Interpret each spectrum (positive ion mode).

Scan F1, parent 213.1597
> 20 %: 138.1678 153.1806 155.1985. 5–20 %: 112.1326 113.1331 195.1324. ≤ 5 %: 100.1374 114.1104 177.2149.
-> Composition C11H21N2O2+; not identified further. A better scan would help confirm this. Some main peaks are unassigned, so the spectrum may be mixed. RT = 82.6 min

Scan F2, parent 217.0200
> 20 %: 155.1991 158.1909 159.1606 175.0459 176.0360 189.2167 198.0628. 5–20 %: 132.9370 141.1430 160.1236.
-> No confident formula. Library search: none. RT = 82.7 min

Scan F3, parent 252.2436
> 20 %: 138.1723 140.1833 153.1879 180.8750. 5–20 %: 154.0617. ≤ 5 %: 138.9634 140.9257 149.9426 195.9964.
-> Composition C15H30N3+; not identified further. A better scan would help confirm this. Some main peaks are unassigned, so the spectrum may be mixed. RT = 82.7 min

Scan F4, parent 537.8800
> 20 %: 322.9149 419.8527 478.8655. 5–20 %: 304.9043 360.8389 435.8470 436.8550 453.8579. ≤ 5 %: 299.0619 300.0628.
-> Likely inorganic or metal-containing ion. RT = 82.7 min

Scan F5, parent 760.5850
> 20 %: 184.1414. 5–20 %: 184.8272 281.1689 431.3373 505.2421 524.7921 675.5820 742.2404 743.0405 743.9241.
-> Ion formula probably C42H83NO8P+. A better scan would help confirm this. Some main peaks are unassigned, so the spectrum may be mixed. RT = 82.8 min

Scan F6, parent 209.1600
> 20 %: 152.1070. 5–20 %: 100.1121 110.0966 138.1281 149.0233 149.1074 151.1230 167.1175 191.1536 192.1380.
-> No confident formula. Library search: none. RT = 82.8 min

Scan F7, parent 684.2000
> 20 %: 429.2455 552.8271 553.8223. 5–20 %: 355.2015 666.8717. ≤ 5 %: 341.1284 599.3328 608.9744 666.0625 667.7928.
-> Likely siloxane background ion. A better scan would help confirm this. RT = 82.9 min

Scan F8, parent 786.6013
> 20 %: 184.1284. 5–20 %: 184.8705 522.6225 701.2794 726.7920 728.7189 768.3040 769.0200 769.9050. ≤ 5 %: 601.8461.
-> Ion formula probably C44H85NO8P+. Some main peaks are unassigned, so the spectrum may be mixed. RT = 82.9 min

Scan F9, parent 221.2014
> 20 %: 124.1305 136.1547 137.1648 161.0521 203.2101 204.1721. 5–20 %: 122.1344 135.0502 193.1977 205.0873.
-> Ion formula probably C14H25N2+. A better scan would help confirm this. Some main peaks are unassigned, so the spectrum may be mixed. RT = 83.0 min

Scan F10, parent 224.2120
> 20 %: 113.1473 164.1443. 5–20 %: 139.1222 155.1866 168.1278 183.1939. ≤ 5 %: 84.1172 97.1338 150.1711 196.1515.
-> C13H26N3+; most likely C13H25N3 as [M+H]+. No structure assigned. A better scan would help confirm this. RT = 83.1 min.
Annotated peaks: 139.1222: C8H15N2+ loss of C5H11N | 164.1443: C11H18N+ loss of C2H8N2

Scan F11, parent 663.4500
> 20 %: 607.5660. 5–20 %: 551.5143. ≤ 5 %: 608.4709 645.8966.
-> Composition C42H64O4P+; not identified further. A better scan would help confirm this. Some main peaks are unassigned, so the spectrum may be mixed. RT = 83.1 min

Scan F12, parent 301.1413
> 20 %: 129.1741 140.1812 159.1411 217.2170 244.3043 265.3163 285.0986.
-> Ion formula probably C16H22NaO4+. RT = 83.1 min

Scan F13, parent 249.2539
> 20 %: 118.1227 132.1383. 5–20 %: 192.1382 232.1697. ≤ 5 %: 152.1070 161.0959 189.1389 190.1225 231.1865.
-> Small ions: 132.1383 C7H18NO+, 118.1227 C6H16NO+. No confident formula. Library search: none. RT = 83.2 min

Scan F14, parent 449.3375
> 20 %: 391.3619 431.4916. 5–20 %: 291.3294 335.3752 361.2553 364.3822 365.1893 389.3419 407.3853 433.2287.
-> Ion formula probably C26H45N2O4+. A better scan would help confirm this. RT = 83.3 min

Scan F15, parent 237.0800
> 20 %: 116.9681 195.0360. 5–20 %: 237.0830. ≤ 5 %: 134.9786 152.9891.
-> Reads as calcium adduct ion (CaC8H21O3S+). RT = 83.4 min

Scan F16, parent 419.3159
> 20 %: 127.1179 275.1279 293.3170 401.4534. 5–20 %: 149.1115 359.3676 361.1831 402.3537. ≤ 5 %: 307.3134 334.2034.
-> Ion formula probably C26H43O4+. A better scan would help confirm this. Some main peaks are unassigned, so the spectrum may be mixed. RT = 83.5 min

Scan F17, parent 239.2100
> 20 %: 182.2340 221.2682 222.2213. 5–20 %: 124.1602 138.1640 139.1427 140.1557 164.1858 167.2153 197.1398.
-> Composition C14H27N2O+; not identified further. A better scan would help confirm this. Some main peaks are unassigned, so the spectrum may be mixed. RT = 83.6 min

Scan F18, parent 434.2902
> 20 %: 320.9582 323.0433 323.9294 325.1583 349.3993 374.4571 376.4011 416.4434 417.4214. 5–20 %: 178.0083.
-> Ion formula probably C25H40NO5+. Some main peaks are unassigned, so the spectrum may be mixed. RT = 83.7 min

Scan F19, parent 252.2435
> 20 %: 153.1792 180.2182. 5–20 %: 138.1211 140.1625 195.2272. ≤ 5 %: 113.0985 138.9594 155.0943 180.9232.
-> Composition C15H30N3+; not identified further. A better scan would help confirm this. Some main peaks are unassigned, so the spectrum may be mixed. RT = 83.7 min

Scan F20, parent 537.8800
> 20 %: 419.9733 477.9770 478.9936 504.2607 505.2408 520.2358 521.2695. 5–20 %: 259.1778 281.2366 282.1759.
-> Likely inorganic or metal-containing ion. A better scan would help confirm this. RT = 83.7 min

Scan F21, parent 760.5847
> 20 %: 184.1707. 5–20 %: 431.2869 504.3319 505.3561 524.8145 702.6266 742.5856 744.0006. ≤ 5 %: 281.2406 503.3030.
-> Ion formula probably C42H83NO8P+. Likely class: Glycerophospholipids. RT = 83.8 min.
Annotated peaks: 184.1707: C11H22NO+

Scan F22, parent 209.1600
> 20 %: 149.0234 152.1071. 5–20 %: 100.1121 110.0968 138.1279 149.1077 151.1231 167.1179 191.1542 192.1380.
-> No confident formula. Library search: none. RT = 83.8 min

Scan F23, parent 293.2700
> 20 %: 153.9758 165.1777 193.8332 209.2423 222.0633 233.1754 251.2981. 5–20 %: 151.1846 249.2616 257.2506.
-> Composition C17H33N4+; not identified further. A better scan would help confirm this. Some main peaks are unassigned, so the spectrum may be mixed. RT = 83.9 min

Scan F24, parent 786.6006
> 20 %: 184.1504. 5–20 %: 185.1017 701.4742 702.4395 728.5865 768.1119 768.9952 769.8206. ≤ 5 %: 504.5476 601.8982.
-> Ion formula probably C44H85NO8P+. Some main peaks are unassigned, so the spectrum may be mixed. RT = 84.0 min

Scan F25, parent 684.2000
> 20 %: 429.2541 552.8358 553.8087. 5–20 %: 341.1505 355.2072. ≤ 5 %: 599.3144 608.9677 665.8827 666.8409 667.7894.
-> Likely siloxane background ion. A better scan would help confirm this. RT = 84.0 min

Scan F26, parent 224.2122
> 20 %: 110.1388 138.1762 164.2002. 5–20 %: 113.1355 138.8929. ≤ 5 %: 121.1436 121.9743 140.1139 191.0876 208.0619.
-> Composition C13H26N3+; not identified further. A better scan would help confirm this. Some main peaks are unassigned, so the spectrum may be mixed. RT = 84.1 min

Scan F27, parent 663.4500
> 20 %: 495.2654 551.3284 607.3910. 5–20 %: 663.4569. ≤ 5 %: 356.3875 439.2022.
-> Likely Tris(2,4-di-tert-butylphenyl)phosphate, CC(C)(C)c1ccc(OP(=O)(Oc2ccc(C(C)(C)C)cc2C(C)(C)C)Oc2ccc(C(C)(C)C)cc2C(C)(C)C)c(C(C)(C)C)c1 (C42H63O4P, [M+H]+). Likely class: Organic phosphoric acids and derivatives. RT = 84.1 min.
Ranked candidates for C42H63O4P [M+H]+: 0.80 Tris(2,4-di-tert-butylphenyl)phosphate, CC(C)(C)c1ccc(OP(=O)(Oc2ccc(C(C)(C)C)cc2C(C)(C)C)Oc2ccc(C(C)(C)C)cc2C(C)(C)C)c(C(C)(C)C)c1 | 0.04 tris(3,5-ditert-butylphenyl) phosphate, CC(C)(C)c1cc(OP(=O)(Oc2cc(C(C)(C)C)cc(C(C)(C)C)c2)Oc2cc(C(C)(C)C)cc(C(C)(C)C)c2)cc(C(C)(C)C)c1 | 0.16 other
Annotated peaks: 439.2022: C26H32O4P+ | 495.2654: C30H40O4P+ | 551.3284: C34H48O4P+ | 607.3910: C38H56O4P+ loss of C4H8 | 663.4569: C42H64O4P+ (precursor)

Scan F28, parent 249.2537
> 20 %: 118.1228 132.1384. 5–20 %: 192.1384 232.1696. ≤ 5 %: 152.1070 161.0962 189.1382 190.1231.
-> Small ions: 132.1384 C7H18NO+, 118.1228 C6H16NO+. No confident formula. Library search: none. RT = 84.2 min

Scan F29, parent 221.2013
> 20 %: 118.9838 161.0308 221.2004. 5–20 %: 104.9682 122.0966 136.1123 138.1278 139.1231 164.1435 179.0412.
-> Small ions: 164.1435 C11H18N+, 139.1231 C8H15N2+, 138.1278 C9H16N+, 136.1123 C9H14N+, 122.0966 C8H12N+. No confident formula. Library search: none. RT = 84.3 min

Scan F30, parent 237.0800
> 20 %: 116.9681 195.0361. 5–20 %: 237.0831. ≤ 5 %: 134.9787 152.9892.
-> Reads as calcium adduct ion (CaC8H21O3S+). RT = 84.4 min

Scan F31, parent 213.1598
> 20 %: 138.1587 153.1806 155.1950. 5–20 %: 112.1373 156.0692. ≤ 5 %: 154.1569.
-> Ion formula probably C11H21N2O2+. Some main peaks are unassigned, so the spectrum may be mixed. RT = 84.5 min

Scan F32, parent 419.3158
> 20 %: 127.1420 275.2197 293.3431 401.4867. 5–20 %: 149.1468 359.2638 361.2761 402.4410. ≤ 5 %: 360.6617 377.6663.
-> Ion formula probably C26H43O4+. Some main peaks are unassigned, so the spectrum may be mixed. RT = 84.6 min

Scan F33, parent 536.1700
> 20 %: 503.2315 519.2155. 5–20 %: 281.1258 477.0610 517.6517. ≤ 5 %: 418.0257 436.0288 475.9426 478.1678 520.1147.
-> Likely siloxane background ion. A better scan would help confirm this. RT = 84.6 min

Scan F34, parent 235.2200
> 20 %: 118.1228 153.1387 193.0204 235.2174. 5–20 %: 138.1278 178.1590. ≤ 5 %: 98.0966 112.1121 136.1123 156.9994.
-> No confident formula. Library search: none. RT = 84.6 min

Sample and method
Organism or sample type: Homo sapiens
Acquired on: LTQ Orbitrap Velos
Preparation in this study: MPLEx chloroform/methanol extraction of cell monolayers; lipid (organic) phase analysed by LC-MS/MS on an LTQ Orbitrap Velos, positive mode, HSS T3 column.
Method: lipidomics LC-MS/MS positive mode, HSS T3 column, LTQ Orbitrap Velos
Time: 48 h
Treatment: icMERS-CoV infection
Material: primary human airway epithelial cells
Dataset: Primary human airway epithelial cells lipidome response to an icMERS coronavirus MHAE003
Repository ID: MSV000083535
